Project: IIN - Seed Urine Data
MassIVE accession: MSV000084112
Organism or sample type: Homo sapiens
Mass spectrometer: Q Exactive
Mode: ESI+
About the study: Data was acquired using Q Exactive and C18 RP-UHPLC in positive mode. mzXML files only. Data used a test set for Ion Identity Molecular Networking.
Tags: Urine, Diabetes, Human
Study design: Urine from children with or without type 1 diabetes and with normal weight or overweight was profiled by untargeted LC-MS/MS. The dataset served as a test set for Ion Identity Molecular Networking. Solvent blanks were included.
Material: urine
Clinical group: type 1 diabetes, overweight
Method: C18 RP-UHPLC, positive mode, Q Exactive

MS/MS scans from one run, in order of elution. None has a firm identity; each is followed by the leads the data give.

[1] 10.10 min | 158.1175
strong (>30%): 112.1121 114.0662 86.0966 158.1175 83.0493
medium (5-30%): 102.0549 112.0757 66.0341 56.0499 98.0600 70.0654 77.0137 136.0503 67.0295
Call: Main product ions: 112.1121 C7H14N+, 112.0757 C6H10NO+, 102.0549 C4H8NO2+, 86.0966 C5H12N+, 83.0493 C5H7O+, 66.0341 C4H4N+. C8H16NO2+; most likely C8H15NO2 as [M+H]+. No structure assigned. Confidence 0.85.

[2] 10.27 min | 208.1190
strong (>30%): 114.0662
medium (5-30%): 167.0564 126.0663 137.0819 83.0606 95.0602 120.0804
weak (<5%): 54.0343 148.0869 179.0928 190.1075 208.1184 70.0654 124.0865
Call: Fragments: 126.0663 C5H8N3O+, 114.0662 C4H8N3O+. C9H14N5O+; most likely C9H13N5O as [M+H]+. No structure assigned. Confidence 0.84.

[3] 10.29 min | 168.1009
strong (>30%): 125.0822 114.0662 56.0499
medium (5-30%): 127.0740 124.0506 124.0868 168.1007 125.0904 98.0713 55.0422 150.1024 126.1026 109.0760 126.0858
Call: By mass alone: 125.0822 C5H9N4+, 124.0868 C6H10N3+, 114.0662 C4H8N3O+, 109.0760 C6H9N2+, 56.0499 C3H6N+.

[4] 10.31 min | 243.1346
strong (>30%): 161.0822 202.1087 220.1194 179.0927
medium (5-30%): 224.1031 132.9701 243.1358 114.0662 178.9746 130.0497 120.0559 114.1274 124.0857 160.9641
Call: The ion is C12H15N6+. This ion alone may not settle the call.

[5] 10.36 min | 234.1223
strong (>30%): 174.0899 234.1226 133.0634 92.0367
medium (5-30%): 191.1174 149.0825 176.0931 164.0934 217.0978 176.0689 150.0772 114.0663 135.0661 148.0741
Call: Losses from the precursor: HNCO to 191.1174.

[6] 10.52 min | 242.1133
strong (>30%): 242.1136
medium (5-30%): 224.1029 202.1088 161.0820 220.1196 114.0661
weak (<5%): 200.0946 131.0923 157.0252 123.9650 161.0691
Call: Ion formula probably C10H16N3O4+. This scan alone may not settle the call.

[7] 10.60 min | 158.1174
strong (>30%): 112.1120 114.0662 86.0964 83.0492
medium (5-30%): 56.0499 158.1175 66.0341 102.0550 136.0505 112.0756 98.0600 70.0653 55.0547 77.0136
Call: Assigned ions: 112.1120 C7H14N+, 86.0964 C5H12N+. C8H16NO2+; most likely C8H15NO2 as [M+H]+. No structure assigned. Confidence 0.85.

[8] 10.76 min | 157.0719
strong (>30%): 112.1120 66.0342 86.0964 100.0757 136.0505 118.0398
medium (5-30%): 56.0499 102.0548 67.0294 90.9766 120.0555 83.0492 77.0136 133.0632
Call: By mass alone: 102.0548 C4H8NO2+, 100.0757 C5H10NO+, 86.0964 C5H12N+, 83.0492 C5H7O+, 67.0294 C3H3N2+, 56.0499 C3H6N+.

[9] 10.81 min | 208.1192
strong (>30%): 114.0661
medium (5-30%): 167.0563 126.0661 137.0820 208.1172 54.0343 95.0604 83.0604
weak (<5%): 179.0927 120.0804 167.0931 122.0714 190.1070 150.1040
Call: Fragment formulas: 137.0820 C6H9N4+, 126.0661 C5H8N3O+, 114.0661 C4H8N3O+, 95.0604 C5H7N2+, 83.0604 C4H7N2+, 54.0343 C3H4N+. C9H14N5O+; most likely C9H13N5O as [M+H]+. No structure assigned. Confidence 0.84.

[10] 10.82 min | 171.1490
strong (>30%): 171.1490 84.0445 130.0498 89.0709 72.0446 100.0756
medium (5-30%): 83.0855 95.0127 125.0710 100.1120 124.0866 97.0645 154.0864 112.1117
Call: Fragments: 89.0709 C3H9N2O+, 84.0445 C4H6NO+, 72.0446 C3H6NO+. Tentatively 3-Cyclohexyl-1,1-dimethylurea, CN(C)C(=O)NC1CCCCC1 or a related isomer (C9H18N2O, [M+H]+). Confidence 0.55.
Candidates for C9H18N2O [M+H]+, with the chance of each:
  3-Cyclohexyl-1,1-dimethylurea, CN(C)C(=O)NC1CCCCC1 0.43
  something else 0.57

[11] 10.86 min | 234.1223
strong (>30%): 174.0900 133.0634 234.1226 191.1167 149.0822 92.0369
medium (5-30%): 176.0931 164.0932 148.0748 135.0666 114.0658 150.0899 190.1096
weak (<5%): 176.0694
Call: Losses from the precursor: HNCO to 191.1167. By mass alone: 114.0658 C4H8N3O+.

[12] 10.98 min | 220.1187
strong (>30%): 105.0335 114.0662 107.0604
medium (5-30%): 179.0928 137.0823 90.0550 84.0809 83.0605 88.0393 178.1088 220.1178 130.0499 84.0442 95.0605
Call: Ion formula probably C10H14N5O+. This ion alone may not settle the call. Confidence 0.79.

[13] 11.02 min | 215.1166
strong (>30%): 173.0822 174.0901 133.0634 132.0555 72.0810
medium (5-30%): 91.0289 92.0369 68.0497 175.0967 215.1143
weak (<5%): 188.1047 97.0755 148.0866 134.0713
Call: By mass alone: 91.0289 C5H3N2+, 72.0810 C4H10N+, 68.0497 C4H6N+.

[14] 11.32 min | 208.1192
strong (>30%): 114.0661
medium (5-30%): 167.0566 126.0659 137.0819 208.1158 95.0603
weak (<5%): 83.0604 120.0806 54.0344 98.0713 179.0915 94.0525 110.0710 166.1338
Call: Main product ions: 126.0659 C5H8N3O+, 114.0661 C4H8N3O+. C9H14N5O+; most likely C9H13N5O as [M+H]+. No structure assigned. Confidence 0.83.

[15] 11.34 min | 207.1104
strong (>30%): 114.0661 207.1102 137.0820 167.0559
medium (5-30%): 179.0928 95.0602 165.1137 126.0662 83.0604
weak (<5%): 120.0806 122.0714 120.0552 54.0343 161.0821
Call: Ion formula probably C9H16N2NaO2+. This ion alone may not settle the call.
